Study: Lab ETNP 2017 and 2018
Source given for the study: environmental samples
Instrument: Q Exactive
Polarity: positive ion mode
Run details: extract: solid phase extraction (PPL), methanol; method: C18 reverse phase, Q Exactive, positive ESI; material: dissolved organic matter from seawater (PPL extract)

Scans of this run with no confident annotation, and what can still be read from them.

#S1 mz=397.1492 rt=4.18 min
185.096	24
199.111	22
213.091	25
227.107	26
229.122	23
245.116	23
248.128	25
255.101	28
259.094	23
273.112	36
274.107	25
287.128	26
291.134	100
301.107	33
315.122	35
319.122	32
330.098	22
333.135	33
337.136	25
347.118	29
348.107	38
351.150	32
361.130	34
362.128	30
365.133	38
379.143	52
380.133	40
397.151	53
C19H25O9+; most likely C19H24O9 as [M+H]+. No structure assigned. This scan alone may not settle the call. (p = 0.91).
Annotated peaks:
- m/z 185.096 C13H13O+
- m/z 199.111 C14H15O+ loss of C5H10O8
- m/z 213.091 C14H13O2+ loss of C5H12O7
- m/z 227.107 C15H15O2+ loss of C4H10O7
- m/z 229.122 C15H17O2+ loss of C4H8O7
- m/z 245.116 C15H17O3+ loss of C4H8O6
- m/z 255.101 C16H15O3+ loss of C3H10O6
- m/z 273.112 C16H17O4+ loss of C3H8O5
- m/z 287.128 C17H19O4+ loss of C2H6O5
- m/z 301.107 C17H17O5+ loss of C2H8O4
- m/z 315.122 C18H19O5+ loss of CH6O4
- m/z 333.135 C18H21O6+ loss of CH2O2 + H2O
- m/z 397.151 precursor

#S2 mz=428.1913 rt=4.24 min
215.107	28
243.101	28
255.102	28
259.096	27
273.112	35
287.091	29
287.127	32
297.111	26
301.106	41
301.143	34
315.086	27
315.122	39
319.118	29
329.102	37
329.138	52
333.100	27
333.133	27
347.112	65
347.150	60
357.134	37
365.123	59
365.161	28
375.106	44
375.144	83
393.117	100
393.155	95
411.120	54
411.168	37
C20H30NO9+; most likely C20H26O9 as [M+NH4]+. No structure assigned. (p = 0.94).
Annotated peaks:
- m/z 215.107 C14H15O2+
- m/z 287.127 C17H19O4+ loss of C3H11NO5
- m/z 297.111 C18H17O4+ loss of C2H13NO5
- m/z 301.106 C17H17O5+ loss of C3H13NO4
- m/z 301.143 C18H21O4+ loss of C2H9NO5
- m/z 315.086 C17H15O6+ loss of C3H15NO3
- m/z 315.122 C18H19O5+ loss of C2H11NO4
- m/z 319.118 C17H19O6+ loss of C3H11NO3
- m/z 329.102 C18H17O6+ loss of C2H13NO3
- m/z 329.138 C19H21O5+ loss of CH9NO4
- m/z 333.133 C18H21O6+ loss of C2H9NO3
- m/z 347.112 C18H19O7+ loss of C2H11NO2
- m/z 347.150 C19H23O6+ loss of CH7NO3
- m/z 357.134 C20H21O6+ loss of H9NO3
- m/z 365.123 C18H21O8+ loss of C2H9NO
- m/z 365.161 C19H25O7+ loss of CH5NO2
- m/z 375.144 C20H23O7+ loss of 2 H2O + NH3
- m/z 393.155 C20H25O8+ loss of H2O + NH3

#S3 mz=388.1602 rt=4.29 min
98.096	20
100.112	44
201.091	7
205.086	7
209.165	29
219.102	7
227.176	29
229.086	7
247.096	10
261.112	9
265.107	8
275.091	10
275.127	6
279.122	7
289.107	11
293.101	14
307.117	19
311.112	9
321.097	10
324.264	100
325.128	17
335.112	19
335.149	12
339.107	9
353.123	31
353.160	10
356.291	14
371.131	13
Best ion formula, uncertain: C17H26NO9+. (p = 0.88).
Annotated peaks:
- m/z 201.091 C13H13O2+ loss of C4H13NO7
- m/z 205.086 C12H13O3+ loss of C5H13NO6
- m/z 219.102 C13H15O3+ loss of C4H11NO6
- m/z 229.086 C14H13O3+ loss of C3H13NO6
- m/z 247.096 C14H15O4+ loss of C3H11NO5
- m/z 261.112 C15H17O4+ loss of C2H9NO5
- m/z 265.107 C14H17O5+ loss of C3H9NO4
- m/z 275.091 C15H15O5+ loss of C2H11NO4
- m/z 275.127 C16H19O4+ loss of CH7NO5
- m/z 279.122 C15H19O5+ loss of C2H7NO4
- m/z 289.107 C16H17O5+ loss of CH9NO4
- m/z 293.101 C15H17O6+ loss of C2H9NO3
- m/z 307.117 C16H19O6+ loss of CH7NO3
- m/z 311.112 C15H19O7+ loss of C2H7NO2
- m/z 321.097 C16H17O7+ loss of CH9NO2
- m/z 325.128 C16H21O7+ loss of CH5NO2
- m/z 335.112 C17H19O7+ loss of 2 H2O + NH3
- m/z 339.107 C16H19O8+ loss of CH7NO
- m/z 353.123 C17H21O8+ loss of H2O + NH3

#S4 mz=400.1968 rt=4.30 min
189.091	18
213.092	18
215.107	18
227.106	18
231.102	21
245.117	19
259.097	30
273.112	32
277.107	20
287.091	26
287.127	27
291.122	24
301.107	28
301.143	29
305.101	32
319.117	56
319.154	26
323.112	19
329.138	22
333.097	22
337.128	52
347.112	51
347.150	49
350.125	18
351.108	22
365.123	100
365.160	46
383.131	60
C19H30NO8+; most likely C19H26O8 as [M+NH4]+. No structure assigned. (p = 0.95).
Annotated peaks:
- m/z 189.091 C12H13O2+
- m/z 213.092 C14H13O2+ loss of C5H17NO6
- m/z 215.107 C14H15O2+ loss of C5H15NO6
- m/z 273.112 C16H17O4+ loss of C3H13NO4
- m/z 287.091 C16H15O5+ loss of C3H15NO3
- m/z 287.127 C17H19O4+ loss of C2H11NO4
- m/z 291.122 C16H19O5+ loss of C3H11NO3
- m/z 301.107 C17H17O5+ loss of C2H13NO3
- m/z 301.143 C18H21O4+ loss of CH9NO4
- m/z 305.101 C16H17O6+ loss of C3H13NO2
- m/z 319.117 C17H19O6+ loss of C2H11NO2
- m/z 319.154 C18H23O5+ loss of CH7NO3
- m/z 323.112 C16H19O7+ loss of C3H11NO
- m/z 329.138 C19H21O5+ loss of H9NO3
- m/z 337.128 C17H21O7+ loss of C2H9NO
- m/z 347.150 C19H23O6+ loss of 2 H2O + NH3
- m/z 365.160 C19H25O7+ loss of H2O + NH3

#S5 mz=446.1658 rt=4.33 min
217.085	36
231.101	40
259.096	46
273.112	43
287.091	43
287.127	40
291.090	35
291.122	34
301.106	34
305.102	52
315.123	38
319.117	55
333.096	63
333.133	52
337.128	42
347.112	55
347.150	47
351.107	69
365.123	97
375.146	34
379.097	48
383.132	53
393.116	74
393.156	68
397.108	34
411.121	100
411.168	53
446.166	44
Best ion formula, uncertain: C19H28NO11+. (p = 0.69).
Annotated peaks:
- m/z 217.085 C13H13O3+
- m/z 231.101 C14H15O3+
- m/z 273.112 C16H17O4+ loss of C3H11NO7
- m/z 287.091 C16H15O5+ loss of C3H13NO6
- m/z 287.127 C17H19O4+ loss of C2H9NO7
- m/z 291.122 C16H19O5+ loss of C3H9NO6
- m/z 301.106 C17H17O5+ loss of C2H11NO6
- m/z 305.102 C16H17O6+ loss of C3H11NO5
- m/z 315.123 C18H19O5+ loss of CH9NO6
- m/z 319.117 C17H19O6+ loss of C2H9NO5
- m/z 333.096 C17H17O7+ loss of C2H11NO4
- m/z 333.133 C18H21O6+ loss of CH7NO5
- m/z 337.128 C17H21O7+ loss of C2H7NO4
- m/z 347.112 C18H19O7+ loss of CH9NO4
- m/z 351.107 C17H19O8+ loss of C2H9NO3
- m/z 365.123 C18H21O8+ loss of CH7NO3
- m/z 383.132 C18H23O9+ loss of CH5NO2
- m/z 393.116 C19H21O9+ loss of 2 H2O + NH3
- m/z 446.166 precursor

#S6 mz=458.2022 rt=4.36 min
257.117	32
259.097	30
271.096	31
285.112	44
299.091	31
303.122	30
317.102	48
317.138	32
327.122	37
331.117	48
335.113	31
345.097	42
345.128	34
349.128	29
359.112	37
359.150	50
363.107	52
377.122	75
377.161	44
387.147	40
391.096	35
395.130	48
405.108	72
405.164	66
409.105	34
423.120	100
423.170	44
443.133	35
Best ion formula, uncertain: C21H32NO10+.

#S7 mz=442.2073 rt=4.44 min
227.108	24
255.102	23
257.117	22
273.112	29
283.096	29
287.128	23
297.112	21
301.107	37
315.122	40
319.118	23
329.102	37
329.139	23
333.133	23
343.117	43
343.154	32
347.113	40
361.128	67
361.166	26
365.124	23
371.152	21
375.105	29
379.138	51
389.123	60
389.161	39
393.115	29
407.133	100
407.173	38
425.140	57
C21H32NO9+; most likely C21H28O9 as [M+NH4]+. No structure assigned. This scan alone may not settle the call. (p = 0.91).
Annotated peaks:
- m/z 297.112 C18H17O4+ loss of C3H15NO5
- m/z 315.122 C18H19O5+ loss of C3H13NO4
- m/z 329.102 C18H17O6+ loss of C3H15NO3
- m/z 329.139 C19H21O5+ loss of C2H11NO4
- m/z 333.133 C18H21O6+ loss of C3H11NO3
- m/z 343.117 C19H19O6+ loss of C2H13NO3
- m/z 343.154 C20H23O5+ loss of CH9NO4
- m/z 347.113 C18H19O7+ loss of C3H13NO2
- m/z 361.128 C19H21O7+ loss of C2H11NO2
- m/z 361.166 C20H25O6+ loss of CH7NO3
- m/z 365.124 C18H21O8+ loss of C3H11NO
- m/z 379.138 C19H23O8+ loss of C2H9NO
- m/z 389.161 C21H25O7+ loss of 2 H2O + NH3

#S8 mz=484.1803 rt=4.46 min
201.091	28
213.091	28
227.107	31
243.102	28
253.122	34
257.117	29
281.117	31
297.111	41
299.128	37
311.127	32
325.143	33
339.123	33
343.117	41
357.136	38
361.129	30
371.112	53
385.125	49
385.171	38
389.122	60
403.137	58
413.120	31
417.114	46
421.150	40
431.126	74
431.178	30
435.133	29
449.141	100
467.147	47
Composition C22H30NO11+; not identified further. (p = 0.91).
Annotated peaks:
- m/z 201.091 C13H13O2+
- m/z 213.091 C14H13O2+
- m/z 227.107 C15H15O2+
- m/z 243.102 C15H15O3+
- m/z 253.122 C17H17O2+
- m/z 257.117 C16H17O3+
- m/z 299.128 C18H19O4+ loss of C4H11NO7
- m/z 311.127 C19H19O4+ loss of C3H11NO7
- m/z 325.143 C20H21O4+ loss of C2H9NO7
- m/z 339.123 C20H19O5+ loss of C2H11NO6
- m/z 343.117 C19H19O6+ loss of C3H11NO5
- m/z 361.129 C19H21O7+ loss of C3H9NO4
- m/z 371.112 C20H19O7+ loss of C2H11NO4
- m/z 389.122 C20H21O8+ loss of C2H9NO3
- m/z 403.137 C21H23O8+ loss of CH7NO3
- m/z 421.150 C21H25O9+ loss of CH5NO2
- m/z 431.178 C19H29NO10+•

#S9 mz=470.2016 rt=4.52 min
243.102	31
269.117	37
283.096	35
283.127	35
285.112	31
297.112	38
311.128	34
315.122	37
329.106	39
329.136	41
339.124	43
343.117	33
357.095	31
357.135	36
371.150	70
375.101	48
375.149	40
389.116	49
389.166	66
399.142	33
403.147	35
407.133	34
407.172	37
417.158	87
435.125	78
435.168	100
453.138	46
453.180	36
Composition C22H32NO10+; not identified further.

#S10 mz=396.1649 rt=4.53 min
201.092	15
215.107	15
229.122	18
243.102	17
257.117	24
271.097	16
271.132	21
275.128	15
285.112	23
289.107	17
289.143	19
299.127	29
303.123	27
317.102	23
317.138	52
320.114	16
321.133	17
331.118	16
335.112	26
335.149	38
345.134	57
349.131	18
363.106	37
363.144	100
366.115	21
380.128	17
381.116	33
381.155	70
Best ion formula, uncertain: C19H26NO8+. (p = 0.75).
Annotated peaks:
- m/z 201.092 C13H13O2+ loss of C6H13NO6
- m/z 215.107 C14H15O2+ loss of C5H11NO6
- m/z 229.122 C15H17O2+ loss of C4H9NO6
- m/z 243.102 C15H15O3+ loss of C4H11NO5
- m/z 257.117 C16H17O3+ loss of C3H9NO5
- m/z 271.097 C16H15O4+ loss of C3H11NO4
- m/z 271.132 C17H19O3+ loss of C2H7NO5
- m/z 275.128 C16H19O4+ loss of C3H7NO4
- m/z 285.112 C17H17O4+ loss of C2H9NO4
- m/z 289.107 C16H17O5+ loss of C3H9NO3
- m/z 289.143 C17H21O4+ loss of C2H5NO4
- m/z 299.127 C18H19O4+ loss of CH7NO4
- m/z 303.123 C17H19O5+ loss of C2H7NO3
- m/z 317.102 C17H17O6+ loss of C2H9NO2
- m/z 317.138 C18H21O5+ loss of CH5NO3
- m/z 321.133 C17H21O6+ loss of C2H5NO2
- m/z 331.118 C18H19O6+ loss of CH7NO2
- m/z 335.112 C17H19O7+ loss of C2H7NO
- m/z 335.149 C18H23O6+ loss of CH3NO2

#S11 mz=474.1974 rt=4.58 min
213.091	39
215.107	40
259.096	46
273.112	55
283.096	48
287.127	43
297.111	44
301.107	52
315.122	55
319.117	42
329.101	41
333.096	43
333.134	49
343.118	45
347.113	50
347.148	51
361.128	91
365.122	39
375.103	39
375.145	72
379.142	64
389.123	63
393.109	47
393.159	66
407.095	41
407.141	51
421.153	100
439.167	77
Composition C21H32NO11+; not identified further. (p = 0.95).
Annotated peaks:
- m/z 213.091 C14H13O2+
- m/z 215.107 C14H15O2+
- m/z 259.096 C15H15O4+
- m/z 297.111 C18H17O4+ loss of C3H15NO7
- m/z 315.122 C18H19O5+ loss of C3H13NO6
- m/z 329.101 C18H17O6+ loss of C3H15NO5
- m/z 333.134 C18H21O6+ loss of C3H11NO5
- m/z 343.118 C19H19O6+ loss of C2H13NO5
- m/z 347.113 C18H19O7+ loss of C3H13NO4
- m/z 347.148 C19H23O6+ loss of C2H9NO5
- m/z 361.128 C19H21O7+ loss of C2H11NO4
- m/z 365.122 C18H21O8+ loss of C3H11NO3
- m/z 375.145 C20H23O7+ loss of CH9NO4
- m/z 389.123 C20H21O8+ loss of CH11NO3
- m/z 407.141 C16H25NO11+•

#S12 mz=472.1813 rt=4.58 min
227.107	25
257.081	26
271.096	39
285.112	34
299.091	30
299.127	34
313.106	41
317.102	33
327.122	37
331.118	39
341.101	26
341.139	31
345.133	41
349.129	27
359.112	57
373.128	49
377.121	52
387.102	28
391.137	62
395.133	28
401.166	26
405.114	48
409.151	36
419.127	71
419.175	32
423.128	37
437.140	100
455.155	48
Composition C21H30NO11+; not identified further. (p = 1.00).
Annotated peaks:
- m/z 227.107 C15H15O2+
- m/z 257.081 C15H13O4+
- m/z 299.127 C18H19O4+ loss of C3H11NO7
- m/z 313.106 C18H17O5+ loss of C3H13NO6
- m/z 327.122 C19H19O5+ loss of C2H11NO6
- m/z 331.118 C18H19O6+ loss of C3H11NO5
- m/z 341.101 C19H17O6+ loss of C2H13NO5
- m/z 341.139 C20H21O5+ loss of CH9NO6
- m/z 345.133 C19H21O6+ loss of C2H9NO5
- m/z 349.129 C18H21O7+ loss of C3H9NO4
- m/z 359.112 C19H19O7+ loss of C2H11NO4
- m/z 373.128 C20H21O7+ loss of CH9NO4
- m/z 377.121 C19H21O8+ loss of C2H9NO3
- m/z 391.137 C20H23O8+ loss of CH7NO3
- m/z 395.133 C19H23O9+ loss of C2H7NO2
- m/z 401.166 C18H27NO9+•
- m/z 409.151 C20H25O9+ loss of CH5NO2
- m/z 423.128 C20H23O10+ loss of CH7NO
- m/z 455.155 C21H27O11+ loss of NH3

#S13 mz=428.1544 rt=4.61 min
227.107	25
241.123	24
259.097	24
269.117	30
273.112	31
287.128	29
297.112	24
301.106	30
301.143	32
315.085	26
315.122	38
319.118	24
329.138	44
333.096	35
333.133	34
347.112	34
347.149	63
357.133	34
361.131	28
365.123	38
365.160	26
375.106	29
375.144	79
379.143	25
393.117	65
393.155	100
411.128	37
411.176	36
C19H26NO10+; most likely C19H22O10 as [M+NH4]+. No structure assigned. (p = 0.96).
Annotated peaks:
- m/z 227.107 C15H15O2+
- m/z 241.123 C16H17O2+ loss of C3H9NO8
- m/z 259.097 C15H15O4+ loss of C4H11NO6
- m/z 269.117 C17H17O3+ loss of C2H9NO7
- m/z 273.112 C16H17O4+ loss of C3H9NO6
- m/z 287.128 C17H19O4+ loss of C2H7NO6
- m/z 297.112 C18H17O4+ loss of CH9NO6
- m/z 301.106 C17H17O5+ loss of C2H9NO5
- m/z 301.143 C18H21O4+ loss of CH5NO6
- m/z 315.085 C17H15O6+ loss of C2H11NO4
- m/z 315.122 C18H19O5+ loss of CH7NO5
- m/z 319.118 C17H19O6+ loss of C2H7NO4
- m/z 333.096 C17H17O7+ loss of C2H9NO3
- m/z 333.133 C18H21O6+ loss of CH5NO4
- m/z 347.112 C18H19O7+ loss of CH7NO3
- m/z 365.123 C18H21O8+ loss of CH5NO2
- m/z 375.106 C19H19O8+ loss of 2 H2O + NH3
- m/z 393.117 C19H21O9+ loss of H2O + NH3
- m/z 411.128 C19H23O10+ loss of NH3

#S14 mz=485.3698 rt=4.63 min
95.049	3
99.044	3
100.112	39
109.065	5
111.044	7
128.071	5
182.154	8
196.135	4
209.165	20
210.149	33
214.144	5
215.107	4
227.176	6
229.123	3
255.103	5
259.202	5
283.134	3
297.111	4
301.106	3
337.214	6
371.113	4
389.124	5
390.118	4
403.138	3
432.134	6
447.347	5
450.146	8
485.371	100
C25H49N4O5+; most likely C25H48N4O5 as [M+H]+. No structure assigned. This scan alone may not settle the call. (p = 0.90).
Annotated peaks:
- m/z 95.049 C6H7O+
- m/z 99.044 C5H7O2+
- m/z 100.112 C6H14N+
- m/z 109.065 C7H9O+
- m/z 111.044 C6H7O2+
- m/z 128.071 C6H10NO2+
- m/z 182.154 C11H20NO+
- m/z 209.165 C12H21N2O+
- m/z 210.149 C12H20NO2+
- m/z 214.144 C11H20NO3+
- m/z 215.107 C14H15O2+
- m/z 227.176 C12H23N2O2+
- m/z 229.123 C15H17O2+
- m/z 255.103 C16H15O3+
- m/z 259.202 C13H27N2O3+
- m/z 485.371 precursor

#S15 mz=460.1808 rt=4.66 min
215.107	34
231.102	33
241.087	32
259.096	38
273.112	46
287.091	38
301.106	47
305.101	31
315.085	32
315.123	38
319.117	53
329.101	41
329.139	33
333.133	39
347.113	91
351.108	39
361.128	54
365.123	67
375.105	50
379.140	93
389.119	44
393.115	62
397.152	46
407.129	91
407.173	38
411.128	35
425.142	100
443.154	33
C20H30NO11+; most likely C20H26O11 as [M+NH4]+. No structure assigned. (p = 0.96).
Annotated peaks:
- m/z 215.107 C14H15O2+
- m/z 231.102 C14H15O3+
- m/z 241.087 C15H13O3+
- m/z 301.106 C17H17O5+ loss of C3H13NO6
- m/z 315.085 C17H15O6+ loss of C3H15NO5
- m/z 315.123 C18H19O5+ loss of C2H11NO6
- m/z 319.117 C17H19O6+ loss of C3H11NO5
- m/z 329.101 C18H17O6+ loss of C2H13NO5
- m/z 329.139 C19H21O5+ loss of CH9NO6
- m/z 333.133 C18H21O6+ loss of C2H9NO5
- m/z 347.113 C18H19O7+ loss of C2H11NO4
- m/z 351.108 C17H19O8+ loss of C3H11NO3
- m/z 361.128 C19H21O7+ loss of CH9NO4
- m/z 365.123 C18H21O8+ loss of C2H9NO3
- m/z 379.140 C19H23O8+ loss of CH7NO3
- m/z 411.128 C19H23O10+ loss of CH7NO
- m/z 443.154 C20H27O11+ loss of NH3

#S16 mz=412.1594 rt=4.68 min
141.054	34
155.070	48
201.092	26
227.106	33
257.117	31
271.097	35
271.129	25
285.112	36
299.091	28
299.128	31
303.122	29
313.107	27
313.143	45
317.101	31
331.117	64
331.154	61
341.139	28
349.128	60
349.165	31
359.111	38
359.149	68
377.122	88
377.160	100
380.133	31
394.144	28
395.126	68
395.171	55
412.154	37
Composition C19H26NO9+; not identified further. (p = 0.94).
Annotated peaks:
- m/z 141.054 C7H9O3+
- m/z 155.070 C8H11O3+
- m/z 201.092 C13H13O2+
- m/z 227.106 C15H15O2+ loss of C4H11NO7
- m/z 257.117 C16H17O3+ loss of C3H9NO6
- m/z 271.097 C16H15O4+ loss of C3H11NO5
- m/z 285.112 C17H17O4+ loss of C2H9NO5
- m/z 299.091 C17H15O5+ loss of C2H11NO4
- m/z 299.128 C18H19O4+ loss of CH7NO5
- m/z 303.122 C17H19O5+ loss of C2H7NO4
- m/z 313.107 C18H17O5+ loss of CH9NO4
- m/z 317.101 C17H17O6+ loss of C2H9NO3
- m/z 331.117 C18H19O6+ loss of CH7NO3
- m/z 349.128 C18H21O7+ loss of CH5NO2
- m/z 359.111 C19H19O7+ loss of 2 H2O + NH3
- m/z 377.122 C19H21O8+ loss of H2O + NH3
- m/z 380.133 C18H22NO8+ loss of CH4O

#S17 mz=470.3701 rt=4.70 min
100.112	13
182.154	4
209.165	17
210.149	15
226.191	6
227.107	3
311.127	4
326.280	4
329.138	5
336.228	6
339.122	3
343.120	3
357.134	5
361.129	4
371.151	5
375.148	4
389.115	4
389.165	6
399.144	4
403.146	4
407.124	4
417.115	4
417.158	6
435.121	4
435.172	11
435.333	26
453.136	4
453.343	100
[M+NH4]+ of C24H44N4O4; best candidate, uncertain: O=C1CCCCC(=O)NCCCCCCNC(=O)CCCCC(=O)NCCCCCCN1. Class: Lactams. (p = 0.62).
Ranked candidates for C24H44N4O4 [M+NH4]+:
- O=C1CCCCC(=O)NCCCCCCNC(=O)CCCCC(=O)NCCCCCCN1 62%
- other 38%
Annotated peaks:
- m/z 100.112 C6H14N+
- m/z 182.154 C11H20NO+
- m/z 209.165 C12H21N2O+
- m/z 210.149 C12H20NO2+
- m/z 226.191 C12H24N3O+
- m/z 435.333 C24H43N4O3+ loss of H2O + NH3
- m/z 453.343 C24H45N4O4+ loss of NH3

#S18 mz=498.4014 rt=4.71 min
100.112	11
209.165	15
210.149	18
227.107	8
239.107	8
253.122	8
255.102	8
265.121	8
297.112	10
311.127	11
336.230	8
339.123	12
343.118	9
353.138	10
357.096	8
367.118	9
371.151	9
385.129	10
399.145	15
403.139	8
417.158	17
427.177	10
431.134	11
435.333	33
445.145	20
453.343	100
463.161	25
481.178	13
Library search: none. No formula scored well. Losses from the precursor: C2H7N to 453.343. By mass alone: 100.112 C6H14N+.

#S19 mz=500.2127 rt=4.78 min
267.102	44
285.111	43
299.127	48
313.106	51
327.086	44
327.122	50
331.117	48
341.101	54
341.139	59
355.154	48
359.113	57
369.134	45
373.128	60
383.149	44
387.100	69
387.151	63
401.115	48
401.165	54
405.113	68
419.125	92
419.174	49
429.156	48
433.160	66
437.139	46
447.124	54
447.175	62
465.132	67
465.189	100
Composition C23H34NO11+; not identified further. This scan alone may not settle the call.
